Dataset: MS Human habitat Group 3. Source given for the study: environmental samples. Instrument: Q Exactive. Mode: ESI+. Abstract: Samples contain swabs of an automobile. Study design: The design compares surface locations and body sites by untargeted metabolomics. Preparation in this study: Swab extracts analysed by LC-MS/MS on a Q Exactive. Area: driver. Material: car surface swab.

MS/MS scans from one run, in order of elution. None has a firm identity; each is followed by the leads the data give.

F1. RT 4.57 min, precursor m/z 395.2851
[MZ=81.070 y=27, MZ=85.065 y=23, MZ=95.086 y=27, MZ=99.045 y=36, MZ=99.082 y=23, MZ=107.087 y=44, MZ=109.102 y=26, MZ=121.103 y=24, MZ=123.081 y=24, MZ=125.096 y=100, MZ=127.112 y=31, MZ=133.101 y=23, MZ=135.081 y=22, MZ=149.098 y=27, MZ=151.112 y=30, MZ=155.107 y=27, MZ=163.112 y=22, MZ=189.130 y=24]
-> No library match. Formula: undetermined. Fragments with one fitting formula: 163.112 C11H15O+, 151.112 C10H15O+, 133.101 C10H13+, 127.112 C8H15O+, 109.102 C8H13+, 99.045 C5H7O2+, 95.086 C7H11+, 85.065 C5H9O+, 81.070 C6H9+.

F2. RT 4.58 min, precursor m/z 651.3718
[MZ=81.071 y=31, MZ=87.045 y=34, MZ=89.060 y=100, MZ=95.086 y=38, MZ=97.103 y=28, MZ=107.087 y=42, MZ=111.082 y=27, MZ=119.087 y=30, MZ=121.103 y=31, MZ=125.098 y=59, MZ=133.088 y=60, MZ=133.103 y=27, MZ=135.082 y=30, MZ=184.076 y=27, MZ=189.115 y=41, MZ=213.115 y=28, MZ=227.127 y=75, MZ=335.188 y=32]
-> Tentative composition C30H60KO12+. This ion alone may not settle the call. Some main peaks are unassigned, so the spectrum may be mixed.

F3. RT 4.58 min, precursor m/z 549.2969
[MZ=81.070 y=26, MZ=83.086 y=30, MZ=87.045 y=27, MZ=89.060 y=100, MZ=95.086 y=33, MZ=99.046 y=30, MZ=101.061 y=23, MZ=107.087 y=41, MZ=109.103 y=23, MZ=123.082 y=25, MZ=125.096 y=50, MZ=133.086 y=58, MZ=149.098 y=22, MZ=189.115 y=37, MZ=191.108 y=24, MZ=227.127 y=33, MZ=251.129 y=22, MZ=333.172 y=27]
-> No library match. Formula: undetermined. Fragments with one fitting formula: 133.086 C6H13O3+, 95.086 C7H11+, 89.060 C4H9O2+, 83.086 C6H11+, 81.070 C6H9+.
